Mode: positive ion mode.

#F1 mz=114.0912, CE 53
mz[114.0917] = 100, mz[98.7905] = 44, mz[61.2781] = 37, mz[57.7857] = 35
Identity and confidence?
Best ion formula, uncertain: C6H12NO+. This scan alone may not settle the call. The spectrum may be mixed. RT 32.9 min.

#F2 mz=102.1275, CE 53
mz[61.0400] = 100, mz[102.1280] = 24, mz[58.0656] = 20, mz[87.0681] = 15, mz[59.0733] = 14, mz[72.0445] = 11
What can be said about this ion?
C6H16N+; most likely C6H15N as [M+H]+. No structure assigned. Much of the strong signal is not assigned to this ion. The spectrum may be mixed. RT 32.9 min.

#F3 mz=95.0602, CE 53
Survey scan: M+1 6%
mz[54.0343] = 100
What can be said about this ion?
Ion formula C5H7N2+; adduct and structure open. RT 33.0 min.
Annotated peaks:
- 54.0343: C3H4N+

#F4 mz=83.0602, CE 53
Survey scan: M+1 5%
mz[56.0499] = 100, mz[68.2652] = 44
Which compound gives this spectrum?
C4H7N2+; most likely C4H6N2 as [M+H]+. No structure assigned. This scan alone may not settle the call. RT 33.0 min.
Annotated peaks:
- 56.0499: C3H6N+
Structure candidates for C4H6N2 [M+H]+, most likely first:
- 37% Fomepizole, Cc1cn[nH]c1
- 11% 1-Methylimidazole, Cn1ccnc1
- 5% 4-methylimidazole, Cc1cnc[nH]1
- 47% something else

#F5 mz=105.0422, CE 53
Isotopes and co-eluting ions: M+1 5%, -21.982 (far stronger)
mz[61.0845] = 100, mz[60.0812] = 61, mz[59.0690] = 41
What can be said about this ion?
Ion formula C4H6N2Na+; adduct and structure open. Another ion of the same compound would help confirm this. RT 33.0 min.

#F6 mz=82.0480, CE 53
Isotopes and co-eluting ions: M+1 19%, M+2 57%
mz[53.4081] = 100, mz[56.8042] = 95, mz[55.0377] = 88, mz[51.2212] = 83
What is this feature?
Ion formula C4H5N2+; adduct and structure open. The selected precursor is its M+1 isotope peak. RT 33.0 min.

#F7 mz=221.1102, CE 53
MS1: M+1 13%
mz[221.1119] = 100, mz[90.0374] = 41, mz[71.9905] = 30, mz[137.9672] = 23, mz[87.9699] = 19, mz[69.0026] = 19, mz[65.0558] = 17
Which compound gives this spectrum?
Tentatively Xylazine, Cc1cccc(C)c1NC1=NCCCS1 (C12H16N2S, [M+H]+). RT 33.0 min.

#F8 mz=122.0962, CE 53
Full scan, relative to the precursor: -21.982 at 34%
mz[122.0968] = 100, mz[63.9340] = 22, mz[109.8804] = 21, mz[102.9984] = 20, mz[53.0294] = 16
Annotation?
Best ion formula, uncertain: C8H12N+. RT 33.0 min.

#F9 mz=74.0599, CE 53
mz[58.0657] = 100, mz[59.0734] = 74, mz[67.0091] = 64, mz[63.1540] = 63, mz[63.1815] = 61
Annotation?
Ion formula C3H8NO+; adduct and structure open. The spectrum may be mixed. RT 33.0 min.

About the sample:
Sample origin: Rattus norvegicus
Acquired on: Thermo Q Exactive Orbitrap
Preparation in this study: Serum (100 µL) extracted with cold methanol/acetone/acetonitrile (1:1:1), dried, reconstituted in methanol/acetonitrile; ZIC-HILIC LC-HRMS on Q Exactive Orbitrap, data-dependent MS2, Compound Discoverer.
Treatment: vehicle (saline)
Health: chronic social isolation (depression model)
Time: 3 weeks treatment
Material: serum
Sample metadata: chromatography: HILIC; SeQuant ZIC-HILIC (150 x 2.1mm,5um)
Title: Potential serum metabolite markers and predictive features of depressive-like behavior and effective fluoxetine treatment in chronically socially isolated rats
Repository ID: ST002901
